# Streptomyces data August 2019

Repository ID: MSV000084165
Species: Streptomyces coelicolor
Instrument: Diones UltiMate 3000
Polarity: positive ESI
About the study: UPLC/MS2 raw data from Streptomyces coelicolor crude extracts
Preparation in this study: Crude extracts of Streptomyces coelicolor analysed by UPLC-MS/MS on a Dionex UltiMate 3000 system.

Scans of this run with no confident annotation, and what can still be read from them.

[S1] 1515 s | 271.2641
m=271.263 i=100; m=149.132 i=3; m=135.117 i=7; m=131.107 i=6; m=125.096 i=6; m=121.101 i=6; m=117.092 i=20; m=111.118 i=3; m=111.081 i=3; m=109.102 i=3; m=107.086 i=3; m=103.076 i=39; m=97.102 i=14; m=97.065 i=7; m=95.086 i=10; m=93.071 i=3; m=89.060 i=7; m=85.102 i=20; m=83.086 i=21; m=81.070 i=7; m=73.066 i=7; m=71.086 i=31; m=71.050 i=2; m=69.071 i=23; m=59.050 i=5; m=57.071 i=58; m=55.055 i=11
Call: Fragments with one fitting formula: 117.092 C6H13O2+, 103.076 C5H11O2+, 97.102 C7H13+, 89.060 C4H9O2+, 85.102 C6H13+, 83.086 C6H11+, 73.066 C4H9O+, 71.086 C5H11+, 69.071 C5H9+. No formula scored well. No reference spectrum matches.

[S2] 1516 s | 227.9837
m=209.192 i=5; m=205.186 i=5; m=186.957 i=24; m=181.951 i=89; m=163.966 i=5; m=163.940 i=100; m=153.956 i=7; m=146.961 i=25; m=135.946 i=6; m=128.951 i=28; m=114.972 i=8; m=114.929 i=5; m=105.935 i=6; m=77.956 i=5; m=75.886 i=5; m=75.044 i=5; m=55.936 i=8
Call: Reads as inorganic or metal-containing ion. (p = 0.80)

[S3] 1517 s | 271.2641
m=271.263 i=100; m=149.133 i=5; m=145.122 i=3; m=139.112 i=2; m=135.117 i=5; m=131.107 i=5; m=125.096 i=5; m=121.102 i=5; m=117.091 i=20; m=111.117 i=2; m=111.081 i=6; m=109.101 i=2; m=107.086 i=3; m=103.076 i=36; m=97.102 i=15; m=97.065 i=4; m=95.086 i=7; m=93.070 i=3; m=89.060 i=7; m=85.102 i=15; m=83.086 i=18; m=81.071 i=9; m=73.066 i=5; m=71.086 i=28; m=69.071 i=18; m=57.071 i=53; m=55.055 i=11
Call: Fragments with one fitting formula: 103.076 C5H11O2+, 97.102 C7H13+, 89.060 C4H9O2+, 85.102 C6H13+, 83.086 C6H11+, 73.066 C4H9O+, 71.086 C5H11+, 69.071 C5H9+. No formula scored well. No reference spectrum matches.

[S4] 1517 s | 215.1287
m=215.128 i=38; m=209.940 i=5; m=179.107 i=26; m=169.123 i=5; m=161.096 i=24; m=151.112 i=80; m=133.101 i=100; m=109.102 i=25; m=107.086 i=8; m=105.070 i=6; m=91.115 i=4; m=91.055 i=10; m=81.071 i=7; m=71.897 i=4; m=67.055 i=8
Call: Tentatively the lipid FA 11:2;O2 (C11H18O4, [M+H]+). (p = 0.59).
Peak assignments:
- 67.055 = C5H7+
- 81.071 = C6H9+
- 91.055 = C7H7+
- 105.070 = C8H9+
- 107.086 = C8H11+
- 109.102 = C8H13+
- 133.101 = C10H13+
- 151.112 = C10H15O+
- 161.096 = C11H13O+
- 169.123 = C10H17O2+
- 179.107 = C11H15O2+
- 215.128 = precursor

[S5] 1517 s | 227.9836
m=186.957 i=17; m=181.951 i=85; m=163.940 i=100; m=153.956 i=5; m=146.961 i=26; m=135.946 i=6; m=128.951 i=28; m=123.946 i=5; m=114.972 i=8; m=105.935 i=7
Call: Reads as inorganic or metal-containing ion. (p = 0.80)

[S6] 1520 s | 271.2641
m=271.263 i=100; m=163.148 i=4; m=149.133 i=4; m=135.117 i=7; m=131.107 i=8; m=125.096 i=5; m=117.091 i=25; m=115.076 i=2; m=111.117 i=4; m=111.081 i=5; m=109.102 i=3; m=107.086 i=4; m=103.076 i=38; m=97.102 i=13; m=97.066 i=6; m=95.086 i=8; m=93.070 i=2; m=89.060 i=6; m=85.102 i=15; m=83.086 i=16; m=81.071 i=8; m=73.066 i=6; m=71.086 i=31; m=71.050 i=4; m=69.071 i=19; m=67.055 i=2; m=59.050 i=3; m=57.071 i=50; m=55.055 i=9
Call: Fragments with one fitting formula: 111.117 C8H15+, 103.076 C5H11O2+, 97.102 C7H13+, 89.060 C4H9O2+, 85.102 C6H13+, 83.086 C6H11+, 73.066 C4H9O+, 71.086 C5H11+, 71.050 C4H7O+, 69.071 C5H9+. No formula scored well. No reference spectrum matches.

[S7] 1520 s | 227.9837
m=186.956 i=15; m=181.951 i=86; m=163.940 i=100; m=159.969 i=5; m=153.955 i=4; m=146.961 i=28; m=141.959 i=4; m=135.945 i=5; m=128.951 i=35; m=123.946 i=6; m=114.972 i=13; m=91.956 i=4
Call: Reads as inorganic or metal-containing ion. (p = 0.80)

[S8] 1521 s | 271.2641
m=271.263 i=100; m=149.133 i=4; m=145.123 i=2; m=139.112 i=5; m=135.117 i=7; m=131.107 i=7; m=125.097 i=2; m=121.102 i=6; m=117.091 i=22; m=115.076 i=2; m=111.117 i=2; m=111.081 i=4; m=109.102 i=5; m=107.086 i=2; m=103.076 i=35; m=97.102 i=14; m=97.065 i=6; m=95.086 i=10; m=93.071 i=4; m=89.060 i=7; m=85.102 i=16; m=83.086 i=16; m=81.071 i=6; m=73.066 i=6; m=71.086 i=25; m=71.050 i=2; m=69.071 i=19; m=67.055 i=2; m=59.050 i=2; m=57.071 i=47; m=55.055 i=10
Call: Fragments with one fitting formula: 117.091 C6H13O2+, 103.076 C5H11O2+, 97.102 C7H13+, 89.060 C4H9O2+, 85.102 C6H13+, 83.086 C6H11+, 73.066 C4H9O+, 71.086 C5H11+, 69.071 C5H9+, 67.055 C5H7+, 59.050 C3H7O+. No formula scored well. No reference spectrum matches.

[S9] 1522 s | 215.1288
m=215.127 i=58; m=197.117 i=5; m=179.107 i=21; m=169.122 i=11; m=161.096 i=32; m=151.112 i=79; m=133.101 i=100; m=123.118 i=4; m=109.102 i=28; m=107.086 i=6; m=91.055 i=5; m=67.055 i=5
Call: Precursor loses 2 H2O to 179.107, CH2O2 to 169.122, CH2O2 + H2O to 151.112. Fragments with one fitting formula: 109.102 C8H13+, 107.086 C8H11+. No formula scored well. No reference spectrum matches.

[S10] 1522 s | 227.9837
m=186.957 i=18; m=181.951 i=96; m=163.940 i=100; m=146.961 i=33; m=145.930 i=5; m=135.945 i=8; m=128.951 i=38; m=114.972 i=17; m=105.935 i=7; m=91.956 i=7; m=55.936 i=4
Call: Reads as inorganic or metal-containing ion. (p = 0.80)

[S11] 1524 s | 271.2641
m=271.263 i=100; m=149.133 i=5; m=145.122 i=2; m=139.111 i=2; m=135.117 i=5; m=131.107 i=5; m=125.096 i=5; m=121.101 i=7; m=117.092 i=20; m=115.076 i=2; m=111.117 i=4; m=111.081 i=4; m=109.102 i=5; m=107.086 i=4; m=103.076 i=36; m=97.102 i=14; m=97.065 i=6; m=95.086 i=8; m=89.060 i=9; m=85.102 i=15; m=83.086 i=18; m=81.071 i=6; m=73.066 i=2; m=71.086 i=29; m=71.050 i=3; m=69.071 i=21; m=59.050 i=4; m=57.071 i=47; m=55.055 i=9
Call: Fragments with one fitting formula: 131.107 C7H15O2+, 117.092 C6H13O2+, 111.117 C8H15+, 103.076 C5H11O2+, 97.102 C7H13+, 89.060 C4H9O2+, 85.102 C6H13+, 83.086 C6H11+, 73.066 C4H9O+, 71.086 C5H11+, 71.050 C4H7O+, 69.071 C5H9+, 59.050 C3H7O+. No formula scored well. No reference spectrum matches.

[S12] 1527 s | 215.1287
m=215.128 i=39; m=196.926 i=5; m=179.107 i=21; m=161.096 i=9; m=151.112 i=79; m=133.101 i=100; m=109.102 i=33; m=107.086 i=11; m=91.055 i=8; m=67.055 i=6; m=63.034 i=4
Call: Tentatively the lipid FA 11:2;O2 (C11H18O4, [M+H]+). (p = 0.58).
Peak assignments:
- 67.055 = C5H7+
- 91.055 = C7H7+
- 107.086 = C8H11+
- 109.102 = C8H13+
- 133.101 = C10H13+
- 151.112 = C10H15O+
- 179.107 = C11H15O2+
- 215.128 = precursor

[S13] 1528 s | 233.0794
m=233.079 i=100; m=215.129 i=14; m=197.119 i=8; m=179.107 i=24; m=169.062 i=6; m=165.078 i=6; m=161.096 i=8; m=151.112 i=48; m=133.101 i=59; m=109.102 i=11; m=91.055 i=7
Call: Composition C11H14NaO4+; not identified further. This ion alone may not settle the call.

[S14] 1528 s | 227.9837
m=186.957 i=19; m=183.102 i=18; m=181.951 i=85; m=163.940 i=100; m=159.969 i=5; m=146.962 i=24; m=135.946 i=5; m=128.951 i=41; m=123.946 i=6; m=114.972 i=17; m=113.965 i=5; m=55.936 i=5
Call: Reads as inorganic or metal-containing ion. (p = 0.80)

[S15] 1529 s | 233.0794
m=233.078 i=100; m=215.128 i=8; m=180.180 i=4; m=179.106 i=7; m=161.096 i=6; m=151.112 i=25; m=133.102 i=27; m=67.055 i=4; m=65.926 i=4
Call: Fragments with one fitting formula: 133.102 C10H13+, 67.055 C5H7+. No formula scored well. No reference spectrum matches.

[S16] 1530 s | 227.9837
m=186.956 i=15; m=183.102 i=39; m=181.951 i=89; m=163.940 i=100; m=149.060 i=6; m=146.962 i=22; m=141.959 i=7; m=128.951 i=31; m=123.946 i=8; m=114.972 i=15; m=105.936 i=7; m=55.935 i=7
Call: Reads as inorganic or metal-containing ion. (p = 0.80)
